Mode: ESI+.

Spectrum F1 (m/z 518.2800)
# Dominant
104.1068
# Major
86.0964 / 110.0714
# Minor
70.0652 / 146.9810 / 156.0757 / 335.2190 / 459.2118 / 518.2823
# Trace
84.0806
Low-mass fragments fit 110.0714 C5H8N3+, 104.1068 C5H14NO+, 86.0964 C5H12N+, 84.0806 C5H10N+, 70.0652 C4H8N+. No confident formula. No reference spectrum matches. It comes off at 3.7 min.

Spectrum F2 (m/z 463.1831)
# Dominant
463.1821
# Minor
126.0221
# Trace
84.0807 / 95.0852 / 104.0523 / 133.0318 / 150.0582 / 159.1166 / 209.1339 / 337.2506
Best ion formula, uncertain: C24H28N2NaO6+. Confidence 0.57. It comes off at 3.7 min.
Fragment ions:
463.1821 C24H28N2NaO6+ precursor
159.1166 C12H15+
95.0852 C7H11+
84.0807 C5H10N+

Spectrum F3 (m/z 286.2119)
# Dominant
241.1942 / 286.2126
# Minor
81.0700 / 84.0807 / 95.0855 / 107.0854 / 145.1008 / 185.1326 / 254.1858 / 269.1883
Precursor loses CH4O to 254.1858. Low-mass fragments fit 107.0854 C8H11+, 95.0855 C7H11+, 84.0807 C5H10N+, 81.0700 C6H9+. No confident formula. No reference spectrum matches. It comes off at 3.7 min.

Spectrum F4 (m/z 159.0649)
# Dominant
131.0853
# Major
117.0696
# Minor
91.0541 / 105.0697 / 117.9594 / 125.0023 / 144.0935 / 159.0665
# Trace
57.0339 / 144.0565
Best ion formula, uncertain: C7H11O4+. A better scan would help confirm this. It comes off at 3.7 min.

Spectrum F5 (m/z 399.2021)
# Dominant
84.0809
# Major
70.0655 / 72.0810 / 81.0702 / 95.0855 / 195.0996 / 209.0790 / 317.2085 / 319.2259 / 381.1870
Best ion formula, uncertain: C21H27N4O4+. Confidence 0.54. It comes off at 3.7 min.
Fragment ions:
317.2085 C18H27N3O2+•
209.0790 C9H11N3O3+•
195.0996 C9H13N3O2+•
95.0855 C7H11+
84.0809 C5H10N+
81.0702 C6H9+
72.0810 C4H10N+
70.0655 C4H8N+
Structure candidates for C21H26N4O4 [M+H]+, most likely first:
0.13 CCN1CCN(c2oc(C=Cc3cc(OC)c(OC)c(OC)c3)nc2C#N)CC1
0.87 not listed

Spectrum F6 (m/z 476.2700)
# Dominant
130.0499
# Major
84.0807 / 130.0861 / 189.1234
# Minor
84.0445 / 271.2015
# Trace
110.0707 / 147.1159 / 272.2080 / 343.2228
Low-mass fragments fit 130.0861 C6H12NO2+, 130.0499 C5H8NO3+, 110.0707 C5H8N3+, 84.0807 C5H10N+, 84.0445 C4H6NO+. No confident formula. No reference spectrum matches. It comes off at 3.7 min.

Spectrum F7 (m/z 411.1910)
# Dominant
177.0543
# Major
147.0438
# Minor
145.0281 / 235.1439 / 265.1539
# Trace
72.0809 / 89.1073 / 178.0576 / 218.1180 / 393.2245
Likely COc1cc(C=CC(=O)NCCCCNC(=O)C=Cc2ccc(O)cc2)ccc1O (C23H26N2O5, [M+H]+). Confidence 0.71. It comes off at 3.7 min.
Fragment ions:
265.1539 C14H21N2O3+
235.1439 C13H19N2O2+ (piece *NCCCCNC(=O)C=Cc1ccc(O)cc1)
218.1180 C13H16NO2+ (piece *CCCCNC(=O)C=Cc1ccc(O)cc1)
177.0543 C10H9O3+ feruloyl acylium
147.0438 C9H7O2+ coumaroyl acylium
145.0281 C9H5O2+
89.1073 C4H13N2+
72.0809 C4H10N+
Structure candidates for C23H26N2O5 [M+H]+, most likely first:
0.71 COc1cc(C=CC(=O)NCCCCNC(=O)C=Cc2ccc(O)cc2)ccc1O
0.04 Coumaroyl feruloylputrescine, COc1cc(C=CC(=O)N(CCCCN)C(=O)C=Cc2ccc(O)cc2)ccc1O
0.25 not listed

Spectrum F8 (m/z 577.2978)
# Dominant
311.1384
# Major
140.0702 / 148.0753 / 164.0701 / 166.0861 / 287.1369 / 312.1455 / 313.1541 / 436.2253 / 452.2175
Best ion formula, uncertain: C32H41N4O6+. Confidence 0.58. It comes off at 3.7 min.
Fragment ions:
452.2175 C25H30N3O5+
436.2253 C30H30NO2+
313.1541 C18H21N2O3+
312.1455 C18H20N2O3+•
311.1384 C18H19N2O3+
287.1369 C13H21NO6+•
166.0861 C9H12NO2+
164.0701 C9H10NO2+
148.0753 C9H10NO+
140.0702 C7H10NO2+

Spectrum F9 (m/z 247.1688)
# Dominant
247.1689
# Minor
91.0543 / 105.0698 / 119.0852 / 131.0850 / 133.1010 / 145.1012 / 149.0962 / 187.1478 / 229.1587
Precursor loses H2O to 229.1587, C2H4O2 to 187.1478. Low-mass fragments fit 149.0962 C10H13O+, 145.1012 C11H13+, 133.1010 C10H13+, 131.0850 C10H11+, 119.0852 C9H11+, 105.0698 C8H9+, 91.0543 C7H7+. No confident formula. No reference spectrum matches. It comes off at 3.7 min.

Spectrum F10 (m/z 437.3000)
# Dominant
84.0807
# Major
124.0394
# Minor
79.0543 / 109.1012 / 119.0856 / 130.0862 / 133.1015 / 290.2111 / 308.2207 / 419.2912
Low-mass fragments fit 133.1015 C10H13+, 130.0862 C6H12NO2+, 124.0394 C6H6NO2+, 119.0856 C9H11+, 109.1012 C8H13+, 84.0807 C5H10N+, 79.0543 C6H7+. No confident formula. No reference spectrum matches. It comes off at 3.7 min.

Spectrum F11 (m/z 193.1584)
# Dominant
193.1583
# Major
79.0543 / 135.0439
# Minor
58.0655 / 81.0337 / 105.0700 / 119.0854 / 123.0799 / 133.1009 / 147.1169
The ion is C13H21O+. Confidence 0.99. It comes off at 3.7 min.
Fragment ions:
193.1583 C13H21O+ precursor
147.1169 C11H15+ (loss of C2H6O)
133.1009 C10H13+ (loss of C3H8O)
123.0799 C8H11O+ (loss of C5H10)
119.0854 C9H11+ (loss of C4H10O)
105.0700 C8H9+ (loss of C5H12O)
81.0337 C5H5O+
79.0543 C6H7+

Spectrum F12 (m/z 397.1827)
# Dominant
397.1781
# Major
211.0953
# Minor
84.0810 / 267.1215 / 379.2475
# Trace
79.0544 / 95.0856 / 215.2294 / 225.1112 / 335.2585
Low-mass fragments fit 95.0856 C7H11+, 84.0810 C5H10N+, 79.0544 C6H7+. No confident formula. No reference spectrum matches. It comes off at 3.7 min.

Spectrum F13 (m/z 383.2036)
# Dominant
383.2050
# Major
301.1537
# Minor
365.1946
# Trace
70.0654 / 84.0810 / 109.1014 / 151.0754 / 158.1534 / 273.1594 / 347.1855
Low-mass fragments fit 151.0754 C9H11O2+, 109.1014 C8H13+, 84.0810 C5H10N+, 70.0654 C4H8N+. No confident formula. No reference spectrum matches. It comes off at 3.8 min.

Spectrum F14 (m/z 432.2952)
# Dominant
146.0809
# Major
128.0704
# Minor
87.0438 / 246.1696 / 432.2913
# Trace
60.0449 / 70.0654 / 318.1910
Best ion formula, uncertain: C22H42NO7+. A better scan would help confirm this. Confidence 0.70. It comes off at 3.8 min.
Fragment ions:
432.2913 C22H42NO7+ precursor
318.1910 C15H28NO6+
246.1696 C12H24NO4+
146.0809 C6H12NO3+
128.0704 C6H10NO2+
87.0438 C4H7O2+
60.0449 C2H6NO+

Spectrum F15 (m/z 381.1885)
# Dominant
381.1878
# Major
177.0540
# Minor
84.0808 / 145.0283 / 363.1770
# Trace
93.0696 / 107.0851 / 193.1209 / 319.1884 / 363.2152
Low-mass fragments fit 107.0851 C8H11+, 93.0696 C7H9+, 84.0808 C5H10N+. No confident formula. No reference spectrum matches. It comes off at 3.8 min.

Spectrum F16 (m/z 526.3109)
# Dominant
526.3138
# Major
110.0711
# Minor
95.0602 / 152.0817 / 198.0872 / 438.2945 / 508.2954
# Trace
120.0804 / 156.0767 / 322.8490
Ion C26H44N3O8+, likely [M+H]+ of C26H43N3O8; structure open. Confidence 0.89. It comes off at 3.8 min.
Fragment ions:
526.3138 C26H44N3O8+ precursor
438.2945 C23H40N3O5+ (loss of C3H4O3)
198.0872 C8H12N3O3+
156.0767 C6H10N3O2+
152.0817 C7H10N3O+
120.0804 C8H10N+
110.0711 C5H8N3+
95.0602 C5H7N2+

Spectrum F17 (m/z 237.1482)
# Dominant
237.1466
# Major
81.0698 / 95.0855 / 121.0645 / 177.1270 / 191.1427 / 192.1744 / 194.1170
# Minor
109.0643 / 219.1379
Precursor loses H2O to 219.1379, CH2O2 to 191.1427, C2H4O2 to 177.1270. Low-mass fragments fit 121.0645 C8H9O+, 95.0855 C7H11+, 81.0698 C6H9+. No confident formula. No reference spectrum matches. It comes off at 3.8 min.

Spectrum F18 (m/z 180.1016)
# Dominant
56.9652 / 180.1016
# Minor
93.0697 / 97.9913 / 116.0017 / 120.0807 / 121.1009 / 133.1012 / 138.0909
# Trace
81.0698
The ion is C10H14NO2+. It comes off at 3.8 min.

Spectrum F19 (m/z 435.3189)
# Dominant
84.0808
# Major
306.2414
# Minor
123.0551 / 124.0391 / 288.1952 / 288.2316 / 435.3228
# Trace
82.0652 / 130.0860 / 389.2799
Best ion formula, uncertain: C25H43N2O4+. Confidence 0.70. It comes off at 3.8 min.
Fragment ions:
435.3228 C25H43N2O4+ precursor
389.2799 C23H37N2O3+ (loss of C2H6O)
306.2414 C19H32NO2+
288.2316 C19H30NO+
288.1952 C18H26NO2+
130.0860 C6H12NO2+
124.0391 C6H6NO2+
123.0551 C6H7N2O+
84.0808 C5H10N+
82.0652 C5H8N+

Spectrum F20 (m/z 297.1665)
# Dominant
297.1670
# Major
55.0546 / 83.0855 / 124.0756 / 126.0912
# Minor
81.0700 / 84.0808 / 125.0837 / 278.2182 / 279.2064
Low-mass fragments fit 126.0912 C7H12NO+, 124.0756 C7H10NO+, 84.0808 C5H10N+, 83.0855 C6H11+, 81.0700 C6H9+, 55.0546 C4H7+. No confident formula. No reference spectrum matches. It comes off at 3.8 min.

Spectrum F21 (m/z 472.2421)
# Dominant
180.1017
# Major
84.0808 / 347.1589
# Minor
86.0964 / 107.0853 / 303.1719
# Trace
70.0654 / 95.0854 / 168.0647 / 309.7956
Best ion formula, uncertain: C25H34N3O6+. Another ion of the same compound would help confirm this. Confidence 0.56. It comes off at 3.8 min.
Fragment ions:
347.1589 C18H23N2O5+
303.1719 C20H21N3+•
180.1017 C10H14NO2+
168.0647 C8H10NO3+
107.0853 C8H11+
95.0854 C7H11+
86.0964 C5H12N+
84.0808 C5H10N+
70.0654 C4H8N+

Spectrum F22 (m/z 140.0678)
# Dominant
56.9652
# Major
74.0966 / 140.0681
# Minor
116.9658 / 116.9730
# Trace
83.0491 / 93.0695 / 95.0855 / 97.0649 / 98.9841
Best ion formula, uncertain: C5H11NNaO2+. This spectrum alone may not be enough to confirm it. Some main peaks are unassigned, so the spectrum may be mixed. It comes off at 3.8 min.

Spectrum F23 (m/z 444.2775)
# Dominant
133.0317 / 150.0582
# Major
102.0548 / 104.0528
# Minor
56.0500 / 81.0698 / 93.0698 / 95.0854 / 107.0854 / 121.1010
Ranked ion formulas (unconfirmed): C23H42NO5S+ (100% of fragment height). Top candidate: [M+H]+ of C23H41NO5S. Under C23H42NO5S+: fragments: 150.0582 C5H12NO2S+, 133.0317 C5H9O2S+, 121.1010 C9H13+, 107.0854 C8H11+, 104.0528 C4H10NS+, 102.0548 C4H8NO2+, 95.0854 C7H11+, 93.0698 C7H9+, 81.0698 C6H9+, 56.0500 C3H6N+. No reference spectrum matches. It comes off at 3.9 min.

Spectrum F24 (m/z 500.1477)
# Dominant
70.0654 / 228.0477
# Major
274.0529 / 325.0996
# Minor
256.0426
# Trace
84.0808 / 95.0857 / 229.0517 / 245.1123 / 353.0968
Low-mass fragments fit 84.0808 C5H10N+, 70.0654 C4H8N+. Ranked ion formulas (unconfirmed): C24H26N3O7S+ (92% of fragment height). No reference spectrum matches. It comes off at 3.9 min.

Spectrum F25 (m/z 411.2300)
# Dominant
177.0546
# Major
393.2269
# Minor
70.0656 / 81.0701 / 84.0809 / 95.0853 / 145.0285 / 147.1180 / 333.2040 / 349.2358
Low-mass fragments fit 95.0853 C7H11+, 84.0809 C5H10N+, 81.0701 C6H9+, 70.0656 C4H8N+. No confident formula. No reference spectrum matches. It comes off at 3.9 min.

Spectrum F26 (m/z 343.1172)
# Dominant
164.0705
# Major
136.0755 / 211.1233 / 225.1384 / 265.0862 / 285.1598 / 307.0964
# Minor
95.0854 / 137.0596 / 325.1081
Precursor loses H2O to 325.1081, 2 H2O to 307.0964. Low-mass fragments fit 136.0755 C8H10NO+, 95.0854 C7H11+. No confident formula. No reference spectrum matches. It comes off at 3.9 min.

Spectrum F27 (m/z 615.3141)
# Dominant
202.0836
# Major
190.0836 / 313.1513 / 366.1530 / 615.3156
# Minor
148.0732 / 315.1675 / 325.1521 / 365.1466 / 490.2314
Tentatively Urobilinogen, CCC1=C(C)C(Cc2[nH]c(Cc3[nH]c(CC4NC(=O)C(C)=C4CC)c(C)c3CCC(=O)O)c(CCC(=O)O)c2C)NC1=O (C33H44N4O6, [M+Na]+). Likely class: Tetrapyrroles and derivatives. Confidence 0.64. It comes off at 3.9 min.
Fragment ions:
615.3156 C33H44N4NaO6+ precursor
366.1530 C16H22N4O6+•
325.1521 C17H22N2NaO3+
315.1675 C16H24N2NaO3+
202.0836 C10H13NNaO2+
190.0836 C9H13NNaO2+
148.0732 C7H11NNaO+
Structure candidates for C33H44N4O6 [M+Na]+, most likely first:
0.64 Urobilinogen, CCC1=C(C)C(Cc2[nH]c(Cc3[nH]c(CC4NC(=O)C(C)=C4CC)c(C)c3CCC(=O)O)c(CCC(=O)O)c2C)NC1=O
0.04 CCC1=C(C)C(Cc2[nH]c(Cc3[nH]c(CC4NC(=O)C(CC)=C4C)c(C)c3CCC(=O)O)c(CCC(=O)O)c2C)NC1=O
0.32 not listed

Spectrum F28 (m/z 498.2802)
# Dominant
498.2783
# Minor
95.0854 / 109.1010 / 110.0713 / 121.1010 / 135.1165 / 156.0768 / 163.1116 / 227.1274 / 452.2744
Precursor loses CH2O2 to 452.2744. Ranked ion formulas (unconfirmed): C24H40N3O8+ (100% of fragment height). Top candidate: [M+H]+ of C24H39N3O8. Under C24H40N3O8+: fragments: 452.2744 C23H38N3O6+, 227.1274 C12H19O4+, 163.1116 C11H15O+, 156.0768 C6H10N3O2+, 135.1165 C10H15+, 121.1010 C9H13+, 110.0713 C5H8N3+, 109.1010 C8H13+, 95.0854 C7H11+. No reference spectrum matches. It comes off at 3.9 min.

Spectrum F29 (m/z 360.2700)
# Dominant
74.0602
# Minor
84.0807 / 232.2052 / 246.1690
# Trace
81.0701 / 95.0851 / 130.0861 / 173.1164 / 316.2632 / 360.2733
Low-mass fragments fit 130.0861 C6H12NO2+, 95.0851 C7H11+, 84.0807 C5H10N+, 81.0701 C6H9+, 74.0602 C3H8NO+. No confident formula. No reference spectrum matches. It comes off at 3.9 min.

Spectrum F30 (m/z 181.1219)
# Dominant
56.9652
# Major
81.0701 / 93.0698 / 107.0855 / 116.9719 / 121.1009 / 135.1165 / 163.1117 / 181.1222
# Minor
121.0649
The ion is C11H17O2+. A better scan would help confirm this. Confidence 0.98. It comes off at 3.9 min.
Fragment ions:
181.1222 C11H17O2+ precursor
163.1117 C11H15O+ (loss of H2O)
135.1165 C10H15+ (loss of CH2O2)
121.1009 C9H13+ (loss of C2H4O2)
121.0649 C8H9O+ (loss of C3H8O)
107.0855 C8H11+ (loss of C3H6O2)
93.0698 C7H9+ (loss of C4H8O2)
81.0701 C6H9+

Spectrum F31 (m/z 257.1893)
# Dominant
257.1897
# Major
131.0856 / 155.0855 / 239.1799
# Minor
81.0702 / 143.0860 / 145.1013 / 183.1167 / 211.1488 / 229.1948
Precursor loses H2O to 239.1799, CO to 229.1948, C2H6O to 211.1488. Low-mass fragments fit 155.0855 C12H11+, 145.1013 C11H13+, 131.0856 C10H11+, 81.0702 C6H9+. No confident formula. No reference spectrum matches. It comes off at 3.9 min.

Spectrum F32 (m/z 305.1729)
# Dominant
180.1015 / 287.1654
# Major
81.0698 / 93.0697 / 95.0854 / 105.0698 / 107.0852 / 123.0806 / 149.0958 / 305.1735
Best ion formula, uncertain: C18H25O4+. Confidence 0.80. It comes off at 3.9 min.
Fragment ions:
305.1735 C18H25O4+ precursor
149.0958 C10H13O+
123.0806 C8H11O+
107.0852 C8H11+
105.0698 C8H9+
95.0854 C7H11+
93.0697 C7H9+
81.0698 C6H9+

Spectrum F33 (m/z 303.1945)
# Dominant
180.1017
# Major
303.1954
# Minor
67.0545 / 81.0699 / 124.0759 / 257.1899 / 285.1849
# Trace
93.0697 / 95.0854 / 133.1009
Best ion formula, uncertain: C19H27O3+. A better scan would help confirm this. It comes off at 3.9 min.

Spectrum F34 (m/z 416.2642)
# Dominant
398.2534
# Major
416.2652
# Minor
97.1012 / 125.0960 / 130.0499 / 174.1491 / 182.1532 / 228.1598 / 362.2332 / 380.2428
Best ion formula, uncertain: C21H38NO7+. Confidence 0.50. It comes off at 3.9 min.
Fragment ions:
416.2652 C21H38NO7+ precursor
398.2534 C21H36NO6+ (loss of H2O)
380.2428 C21H34NO5+ (loss of 2 H2O)
362.2332 C21H32NO4+ (loss of 3 H2O)
228.1598 C12H22NO3+
182.1532 C11H20NO+
174.1491 C9H20NO2+
130.0499 C5H8NO3+
125.0960 C8H13O+
97.1012 C7H13+

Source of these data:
Source: Mus musculus
Instrument: Q Exactive
Preparation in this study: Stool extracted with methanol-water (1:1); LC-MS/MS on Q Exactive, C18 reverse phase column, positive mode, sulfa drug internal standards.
Strain: C57BL/6N
Method: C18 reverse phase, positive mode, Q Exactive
Sleep: sleep deprivation
Latitude and longitude as deposited: 42.06 N, 87.67 W
Material: stool
Time: pre sleep deprivation
Treatment: BBS (control)
Extract: methanol-water (1:1)
Dataset: ONR Primary - Stool
Tags: sleep, GNPS, ONR, Stool, Metabolomics
